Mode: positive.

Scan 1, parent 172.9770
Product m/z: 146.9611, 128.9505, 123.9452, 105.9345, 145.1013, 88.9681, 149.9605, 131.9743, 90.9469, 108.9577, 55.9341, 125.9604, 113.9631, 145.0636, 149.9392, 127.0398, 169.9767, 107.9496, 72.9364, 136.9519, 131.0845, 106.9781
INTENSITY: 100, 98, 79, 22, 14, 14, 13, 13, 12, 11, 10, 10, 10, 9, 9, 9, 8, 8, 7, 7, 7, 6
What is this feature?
Likely inorganic or metal-containing ion. RT 59 s.

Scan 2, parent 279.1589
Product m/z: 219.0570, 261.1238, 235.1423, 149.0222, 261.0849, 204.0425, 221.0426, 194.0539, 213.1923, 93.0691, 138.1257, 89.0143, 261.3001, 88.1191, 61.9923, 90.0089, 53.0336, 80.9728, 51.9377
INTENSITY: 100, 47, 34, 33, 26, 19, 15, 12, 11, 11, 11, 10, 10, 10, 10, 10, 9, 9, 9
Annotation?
Ion formula probably C16H23O4+. RT 66 s.

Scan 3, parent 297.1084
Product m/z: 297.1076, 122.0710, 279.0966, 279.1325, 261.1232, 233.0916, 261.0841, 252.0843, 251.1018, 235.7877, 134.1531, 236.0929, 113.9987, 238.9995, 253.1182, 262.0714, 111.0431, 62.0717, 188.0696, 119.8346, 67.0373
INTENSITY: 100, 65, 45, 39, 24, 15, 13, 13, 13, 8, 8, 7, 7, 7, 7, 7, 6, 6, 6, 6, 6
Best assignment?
Ion formula probably C13H17N2O6+. The call may need more than this one scan. RT 66 s.

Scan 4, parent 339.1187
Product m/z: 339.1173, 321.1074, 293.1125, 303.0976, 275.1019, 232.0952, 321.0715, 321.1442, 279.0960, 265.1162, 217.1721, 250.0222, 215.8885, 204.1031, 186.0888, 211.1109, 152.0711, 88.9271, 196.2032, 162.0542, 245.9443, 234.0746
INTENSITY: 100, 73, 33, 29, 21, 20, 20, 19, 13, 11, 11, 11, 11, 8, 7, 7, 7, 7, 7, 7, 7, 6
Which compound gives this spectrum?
Ion C15H19N2O7+, likely [M+H]+ of C15H18N2O7; structure open. RT 71 s.
Assigned peaks: 339.1173 = C15H19N2O7+ precursor; 321.1074 = C15H17N2O6+ (loss of H2O); 303.0976 = C15H15N2O5+ (loss of 2 H2O); 293.1125 = C14H17N2O5+ (loss of CH2O2); 275.1019 = C14H15N2O4+ (loss of CH2O2 + H2O); 250.0222 = C10H6N2O6+•; 162.0542 = C9H8NO2+; 152.0711 = C8H10NO2+

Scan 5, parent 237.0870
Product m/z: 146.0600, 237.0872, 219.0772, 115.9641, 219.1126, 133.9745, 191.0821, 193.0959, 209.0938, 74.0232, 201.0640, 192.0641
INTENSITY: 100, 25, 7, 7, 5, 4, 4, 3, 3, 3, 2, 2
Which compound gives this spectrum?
Ion formula probably C11H13N2O4+. The call may need more than this one scan. RT 65 s.
Possible structures for C11H12N2O4 [M+H]+ (probability): 3-(3-hydroxy-2-oxo-2,3-dihydro-1H-indol-3-yl)-alanine, NC(CC1(O)C(=O)Nc2ccccc21)C(=O)O (25%); O=C(O)C(Cc1c[nH]c2ccc(O)cc12)NO (4%); Formylkynurenine, NC(CC(=O)c1ccccc1NC=O)C(=O)O (3%); other (68%)
Assigned peaks: 237.0872 = C11H13N2O4+ precursor; 146.0600 = C9H8NO+ (loss of C2H5NO3)

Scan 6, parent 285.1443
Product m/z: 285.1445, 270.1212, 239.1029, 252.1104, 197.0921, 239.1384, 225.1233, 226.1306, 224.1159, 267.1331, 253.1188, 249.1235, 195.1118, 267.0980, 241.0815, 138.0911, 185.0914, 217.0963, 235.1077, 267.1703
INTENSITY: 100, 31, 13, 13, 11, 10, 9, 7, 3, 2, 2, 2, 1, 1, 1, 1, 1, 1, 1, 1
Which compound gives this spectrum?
[M+H]+ of C13H20N2O5, probably Palythene, CC=CNC1=C(OC)C(=NCC(=O)O)CC(O)(CO)C1. Class: Carboxylic acids and derivatives. RT 61 s.
Possible structures for C13H20N2O5 [M+H]+ (probability): Palythene, CC=CNC1=C(OC)C(=NCC(=O)O)CC(O)(CO)C1 (76%); other (24%)
Assigned peaks: 285.1445 = C13H21N2O5+ precursor; 270.1212 = C12H18N2O5+•; 267.1331 = C13H19N2O4+ (loss of H2O); 253.1188 = C12H17N2O4+ (loss of CH4O); 252.1104 = C12H16N2O4+•; 249.1235 = C13H17N2O3+ (loss of 2 H2O); 239.1384 = C12H19N2O3+ (loss of CH2O2); 239.1029 = C11H15N2O4+ (loss of C2H6O); 226.1306 = C11H18N2O3+•; 225.1233 = C11H17N2O3+ (*N=C1CC(O)(CO)CC(NC=CC)=C1OC); 224.1159 = C11H16N2O3+•; 197.0921 = C9H13N2O3+ (loss of C4H8O2); 195.1118 = C10H15N2O2+ (loss of C3H6O3)

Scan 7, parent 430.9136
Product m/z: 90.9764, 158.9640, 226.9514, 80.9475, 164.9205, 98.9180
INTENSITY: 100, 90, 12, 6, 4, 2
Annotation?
Reads as salt cluster ion (C6H6O12Na7+). RT 45 s.

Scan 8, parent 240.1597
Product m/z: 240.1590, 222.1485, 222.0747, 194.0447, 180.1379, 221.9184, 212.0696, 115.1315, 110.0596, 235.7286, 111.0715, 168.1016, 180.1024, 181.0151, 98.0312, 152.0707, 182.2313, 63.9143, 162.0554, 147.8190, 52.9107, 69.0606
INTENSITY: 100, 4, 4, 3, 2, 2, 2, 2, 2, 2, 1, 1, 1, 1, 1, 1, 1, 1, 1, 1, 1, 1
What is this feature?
Composition C13H22NO3+; not identified further. This scan alone may not settle the call. RT 63 s.

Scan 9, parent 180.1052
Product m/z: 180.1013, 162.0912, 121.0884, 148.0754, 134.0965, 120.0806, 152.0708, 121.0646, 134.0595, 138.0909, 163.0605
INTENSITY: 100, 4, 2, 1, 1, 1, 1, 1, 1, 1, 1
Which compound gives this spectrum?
No confident formula. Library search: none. RT 46 s.

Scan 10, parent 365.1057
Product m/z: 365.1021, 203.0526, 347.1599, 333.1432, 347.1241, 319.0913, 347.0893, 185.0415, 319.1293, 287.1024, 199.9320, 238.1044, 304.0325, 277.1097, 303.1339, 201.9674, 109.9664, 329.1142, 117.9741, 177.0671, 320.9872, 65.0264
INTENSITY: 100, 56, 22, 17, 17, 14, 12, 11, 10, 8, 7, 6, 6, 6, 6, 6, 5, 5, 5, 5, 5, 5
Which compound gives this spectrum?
Precursor loses C6H10O5 to 203.0526, C6H12O6 to 185.0415. No confident formula. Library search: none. RT 46 s.

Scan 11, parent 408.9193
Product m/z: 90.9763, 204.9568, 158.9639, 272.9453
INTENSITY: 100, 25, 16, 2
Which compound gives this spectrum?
Likely inorganic or metal-containing ion. RT 42 s.

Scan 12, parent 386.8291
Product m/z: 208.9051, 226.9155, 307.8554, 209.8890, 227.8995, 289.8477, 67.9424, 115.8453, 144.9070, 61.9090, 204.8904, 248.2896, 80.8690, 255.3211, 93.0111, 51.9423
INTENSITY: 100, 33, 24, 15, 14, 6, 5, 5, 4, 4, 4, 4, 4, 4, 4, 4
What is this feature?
Likely inorganic or metal-containing ion. RT 58 s.

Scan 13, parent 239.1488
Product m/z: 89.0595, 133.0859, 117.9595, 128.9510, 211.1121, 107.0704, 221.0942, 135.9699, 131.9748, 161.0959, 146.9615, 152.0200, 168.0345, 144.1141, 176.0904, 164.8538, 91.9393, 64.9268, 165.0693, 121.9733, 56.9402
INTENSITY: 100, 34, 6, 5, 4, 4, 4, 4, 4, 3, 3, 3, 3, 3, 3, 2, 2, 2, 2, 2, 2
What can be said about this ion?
[M+H]+ of C10H22O6; best candidate, uncertain: pentaethylene glycol, OCCOCCOCCOCCOCCO. This scan alone may not settle the call. RT 51 s.
Possible structures for C10H22O6 [M+H]+ (probability): pentaethylene glycol, OCCOCCOCCOCCOCCO (63%); 2-[2-[1-[2-(2-hydroxyethoxy)ethoxy]ethoxy]ethoxy]ethanol, CC(OCCOCCO)OCCOCCO (3%); other (34%)
Assigned peaks: 133.0859 = C6H13O3+; 107.0704 = C4H11O3+; 89.0595 = C4H9O2+

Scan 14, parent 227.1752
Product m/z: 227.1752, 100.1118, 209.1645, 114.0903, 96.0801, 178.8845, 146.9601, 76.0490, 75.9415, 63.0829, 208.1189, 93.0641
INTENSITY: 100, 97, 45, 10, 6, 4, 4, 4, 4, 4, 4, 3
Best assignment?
Ion C12H23N2O2+, likely [M+H]+ of C12H22N2O2; structure open. RT 55 s.
Possible structures for C12H22N2O2 [M+H]+ (probability): 1,8-diazacyclotetradecane-2,7-dione, O=C1CCCCC(=O)NCCCCCCN1 (44%); other (56%)
Assigned peaks: 227.1752 = C12H23N2O2+ precursor; 209.1645 = C12H21N2O+ (loss of H2O); 114.0903 = C6H12NO+; 100.1118 = C6H14N+; 96.0801 = C6H10N+

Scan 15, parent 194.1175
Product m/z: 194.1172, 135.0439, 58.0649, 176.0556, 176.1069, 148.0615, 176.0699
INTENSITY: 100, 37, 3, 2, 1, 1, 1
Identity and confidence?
[M]+ of C11H16NO2; best candidate, uncertain: (4-carboxyphenyl)methyl-trimethylazanium, C[N+](C)(C)Cc1ccc(C(=O)O)cc1. RT 61 s.
Possible structures for C11H16NO2 [M]+ (probability): (4-carboxyphenyl)methyl-trimethylazanium, C[N+](C)(C)Cc1ccc(C(=O)O)cc1 (57%); (3-carboxyphenyl)methyl-trimethylazanium, C[N+](C)(C)Cc1cccc(C(=O)O)c1 (6%); other (37%)
Assigned peaks: 194.1172 = C11H16NO2+ precursor; 135.0439 = C8H7O2+ (loss of C3H9N); 58.0649 = C3H8N+

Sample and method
Source given for the study: environmental samples
Acquired on: Q Exactive
Preparation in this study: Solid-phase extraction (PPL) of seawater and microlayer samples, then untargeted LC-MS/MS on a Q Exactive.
Extract: solid-phase extraction (PPL)
Material: sea surface microlayer
Setting: seaspray mesocosm
Dataset: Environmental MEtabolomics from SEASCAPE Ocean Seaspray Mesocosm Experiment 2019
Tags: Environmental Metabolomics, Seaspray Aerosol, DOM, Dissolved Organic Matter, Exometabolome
